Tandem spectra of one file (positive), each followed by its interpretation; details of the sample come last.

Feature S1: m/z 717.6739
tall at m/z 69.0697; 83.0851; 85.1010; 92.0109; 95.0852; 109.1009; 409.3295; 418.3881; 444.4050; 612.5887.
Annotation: Ion formula probably C47H89O4+. It comes off at 23.1 min. Collision energy 30.
Peak assignments: 69.0697 C5H9+; 83.0851 C6H11+; 85.1010 C6H13+; 95.0852 C7H11+; 109.1009 C8H13+; 409.3295 C25H45O4+

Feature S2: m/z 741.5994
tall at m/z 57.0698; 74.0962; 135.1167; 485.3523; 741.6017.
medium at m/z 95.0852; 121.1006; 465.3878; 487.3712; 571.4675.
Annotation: The ion is C45H82NaO6+. A better scan would help confirm this. It comes off at 23.1 min. Collision energy 30.

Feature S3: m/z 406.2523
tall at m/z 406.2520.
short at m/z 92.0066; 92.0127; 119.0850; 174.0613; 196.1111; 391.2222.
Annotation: [M+H]+ of C30H31N; best candidate, uncertain: diAMS, CC(C)(c1ccccc1)c1ccc(Nc2ccc(C(C)(C)c3ccccc3)cc2)cc1. It comes off at 23.1 min. Collision energy 30.
Possible structures for C30H31N [M+H]+ (probability): diAMS, CC(C)(c1ccccc1)c1ccc(Nc2ccc(C(C)(C)c3ccccc3)cc2)cc1 (0.66); something else (0.34)
Peak assignments: 119.0850 C9H11+; 196.1111 C14H14N+; 406.2520 C30H32N+ (precursor)

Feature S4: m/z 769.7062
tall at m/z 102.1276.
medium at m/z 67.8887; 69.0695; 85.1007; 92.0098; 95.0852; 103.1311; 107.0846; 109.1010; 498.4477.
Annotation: Low-mass fragments fit 109.1010 C8H13+, 102.1276 C6H16N+, 95.0852 C7H11+, 85.1007 C6H13+, 69.0695 C5H9+. Formula: undetermined. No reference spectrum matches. It comes off at 23.1 min. Collision energy 30.

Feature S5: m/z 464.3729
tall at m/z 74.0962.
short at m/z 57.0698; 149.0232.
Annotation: Ion formula probably C28H50NO4+. It comes off at 23.1 min. Collision energy 30.
Peak assignments: 74.0962 C4H12N+

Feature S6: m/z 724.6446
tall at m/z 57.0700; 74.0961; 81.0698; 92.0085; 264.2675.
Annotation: The ion is C44H86NO6+. A better scan would help confirm this. It comes off at 23.1 min. Collision energy 30.
Peak assignments: 57.0700 C4H9+; 81.0698 C6H9+; 264.2675 C18H34N+

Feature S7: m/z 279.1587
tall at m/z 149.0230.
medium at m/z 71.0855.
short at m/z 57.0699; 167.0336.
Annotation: [M+H]+ of C16H22O4; best candidate, uncertain: MEHP, CCCCC(CC)COC(=O)c1ccccc1C(=O)O. Likely class: Benzene and substituted derivatives. It comes off at 23.1 min. Collision energy 30.
Possible structures for C16H22O4 [M+H]+ (probability): MEHP, CCCCC(CC)COC(=O)c1ccccc1C(=O)O (0.66); Octyl hydrogen phthalate, CCCCCCCCOC(=O)c1ccccc1C(=O)O (0.04); something else (0.30)
Peak assignments: 57.0699 C4H9+; 71.0855 C5H11+; 149.0230 C8H5O3+

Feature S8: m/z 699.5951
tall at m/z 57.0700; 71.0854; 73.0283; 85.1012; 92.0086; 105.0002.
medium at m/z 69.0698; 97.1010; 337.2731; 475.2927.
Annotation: Likely formula C42H82O5S ([M+H]+, ion C42H83O5S+). Likely class: Carboxylic acids and derivatives. It comes off at 23.1 min. Collision energy 30.
Possible structures for C42H82O5S [M+H]+ (probability): octadecyl 3-(3-octadecoxy-3-oxopropyl)sulfinylpropanoate, CCCCCCCCCCCCCCCCCCOC(=O)CCS(=O)CCC(=O)OCCCCCCCCCCCCCCCCCC (0.30); CC(C)CCCCCCCCCCCCCCCOC(=O)CC[S+]([O-])CCC(=O)OCCCCCCCCCCCCCCCC(C)C (in silico) (0.03); something else (0.67)
Peak assignments: 57.0700 C4H9+; 69.0698 C5H9+; 71.0854 C5H11+; 73.0283 C3H5O2+; 85.1012 C6H13+; 97.1010 C7H13+; 105.0002 C3H5O2S+; 337.2731 C21H37O3+

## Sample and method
Source: Mus musculus
Instrument: Thermo Q Exactive Orbitrap
Dose: 100 uM
Strain: 3T3-L1
Treatment: iso-FA 16:0[D7] tracer
Cobalamin: 500 nM
Time: 96 h
Material: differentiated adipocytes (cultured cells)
Genotype: Bckdha knockout
Data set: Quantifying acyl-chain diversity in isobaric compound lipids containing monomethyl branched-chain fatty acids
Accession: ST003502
